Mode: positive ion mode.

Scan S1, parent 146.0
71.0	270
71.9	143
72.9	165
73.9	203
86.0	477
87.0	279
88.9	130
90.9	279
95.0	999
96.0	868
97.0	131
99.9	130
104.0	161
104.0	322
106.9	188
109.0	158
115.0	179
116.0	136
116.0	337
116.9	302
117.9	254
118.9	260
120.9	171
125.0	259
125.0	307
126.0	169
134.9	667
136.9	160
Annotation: Likely inorganic or metal-containing ion. A better scan would help confirm this. Elutes at 60 s.

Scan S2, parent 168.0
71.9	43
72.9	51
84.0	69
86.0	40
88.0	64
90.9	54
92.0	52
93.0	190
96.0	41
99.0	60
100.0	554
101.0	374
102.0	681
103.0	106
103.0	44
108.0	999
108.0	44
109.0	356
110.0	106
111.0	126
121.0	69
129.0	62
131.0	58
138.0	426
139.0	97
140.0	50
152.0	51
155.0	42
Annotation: Probably not a sample metabolite as such: magnesium adduct ion, MgC5H8N2OS+. Elutes at 40 s.

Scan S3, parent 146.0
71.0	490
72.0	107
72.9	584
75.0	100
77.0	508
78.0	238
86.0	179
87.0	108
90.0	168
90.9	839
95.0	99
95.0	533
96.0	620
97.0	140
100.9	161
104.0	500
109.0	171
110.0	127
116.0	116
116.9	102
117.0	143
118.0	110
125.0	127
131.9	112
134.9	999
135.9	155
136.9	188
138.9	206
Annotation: Likely inorganic or metal-containing ion. A better scan would help confirm this. Elutes at 137 s.

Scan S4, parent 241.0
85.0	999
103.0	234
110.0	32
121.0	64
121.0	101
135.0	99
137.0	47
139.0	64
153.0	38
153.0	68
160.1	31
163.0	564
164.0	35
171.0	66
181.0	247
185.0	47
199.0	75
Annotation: Likely inorganic or metal-containing ion. Elutes at 99 s.

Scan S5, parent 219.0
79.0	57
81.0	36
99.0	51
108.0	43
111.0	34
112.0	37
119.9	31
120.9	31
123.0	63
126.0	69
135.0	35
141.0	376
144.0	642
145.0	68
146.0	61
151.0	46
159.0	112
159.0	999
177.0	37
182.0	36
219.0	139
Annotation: Likely inorganic or metal-containing ion. A better scan would help confirm this. Elutes at 87 s.

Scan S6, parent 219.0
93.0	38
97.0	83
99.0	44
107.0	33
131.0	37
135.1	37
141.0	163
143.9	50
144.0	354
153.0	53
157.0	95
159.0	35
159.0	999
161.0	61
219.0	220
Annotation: Likely inorganic or metal-containing ion. A better scan would help confirm this. Elutes at 57 s.

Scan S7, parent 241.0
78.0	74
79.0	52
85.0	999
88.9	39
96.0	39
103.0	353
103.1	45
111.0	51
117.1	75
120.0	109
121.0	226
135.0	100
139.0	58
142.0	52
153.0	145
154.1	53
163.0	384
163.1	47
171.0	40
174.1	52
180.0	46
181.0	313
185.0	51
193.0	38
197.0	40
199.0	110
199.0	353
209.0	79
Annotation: Likely inorganic or metal-containing ion. A better scan would help confirm this. Elutes at 140 s.

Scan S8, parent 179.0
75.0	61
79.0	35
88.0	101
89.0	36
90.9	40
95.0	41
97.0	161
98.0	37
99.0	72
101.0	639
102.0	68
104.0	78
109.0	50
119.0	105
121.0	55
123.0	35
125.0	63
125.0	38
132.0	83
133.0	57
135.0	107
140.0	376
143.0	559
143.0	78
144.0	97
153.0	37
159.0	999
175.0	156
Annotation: Likely inorganic or metal-containing ion. A better scan would help confirm this. Elutes at 52 s.

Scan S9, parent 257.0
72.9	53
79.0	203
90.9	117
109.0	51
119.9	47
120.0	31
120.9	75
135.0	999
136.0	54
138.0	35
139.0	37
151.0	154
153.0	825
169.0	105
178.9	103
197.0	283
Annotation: Likely inorganic or metal-containing ion. Elutes at 98 s.

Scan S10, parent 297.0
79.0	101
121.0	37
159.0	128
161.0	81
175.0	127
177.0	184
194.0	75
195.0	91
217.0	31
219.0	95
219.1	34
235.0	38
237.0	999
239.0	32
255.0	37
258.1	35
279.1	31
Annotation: Likely inorganic or metal-containing ion. Elutes at 45 s.

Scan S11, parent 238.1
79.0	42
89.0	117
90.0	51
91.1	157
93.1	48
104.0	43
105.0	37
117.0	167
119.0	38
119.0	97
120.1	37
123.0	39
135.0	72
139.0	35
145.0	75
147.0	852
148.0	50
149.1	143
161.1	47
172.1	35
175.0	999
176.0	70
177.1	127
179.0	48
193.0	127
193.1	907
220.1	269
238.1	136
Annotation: Best ion formula, uncertain: C12H16NO4+. Elutes at 119 s.

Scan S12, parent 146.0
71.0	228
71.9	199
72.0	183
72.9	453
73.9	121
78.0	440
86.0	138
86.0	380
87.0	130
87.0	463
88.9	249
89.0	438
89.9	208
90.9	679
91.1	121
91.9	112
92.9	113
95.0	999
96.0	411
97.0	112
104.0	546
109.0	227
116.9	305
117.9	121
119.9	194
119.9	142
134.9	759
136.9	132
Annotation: Likely inorganic or metal-containing ion. A better scan would help confirm this. Elutes at 89 s.

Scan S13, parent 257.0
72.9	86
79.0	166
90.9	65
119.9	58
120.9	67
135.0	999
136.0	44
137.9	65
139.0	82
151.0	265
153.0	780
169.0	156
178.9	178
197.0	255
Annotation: Likely inorganic or metal-containing ion. Elutes at 51 s.

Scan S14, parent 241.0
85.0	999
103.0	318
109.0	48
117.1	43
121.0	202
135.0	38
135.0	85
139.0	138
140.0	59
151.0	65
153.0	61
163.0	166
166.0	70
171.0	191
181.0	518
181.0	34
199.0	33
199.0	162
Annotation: Likely inorganic or metal-containing ion. Elutes at 53 s.

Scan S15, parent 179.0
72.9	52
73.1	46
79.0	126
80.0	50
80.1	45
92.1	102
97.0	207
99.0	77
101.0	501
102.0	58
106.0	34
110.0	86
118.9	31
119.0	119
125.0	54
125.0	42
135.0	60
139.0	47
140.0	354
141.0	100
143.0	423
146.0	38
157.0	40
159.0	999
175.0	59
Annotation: Best ion formula, uncertain: C4H12NaO2S2+. A better scan would help confirm this. Elutes at 99 s.

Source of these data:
MS platform: Maxis II HD Bruker q-TOF
Sample metadata: run type: standard
Project: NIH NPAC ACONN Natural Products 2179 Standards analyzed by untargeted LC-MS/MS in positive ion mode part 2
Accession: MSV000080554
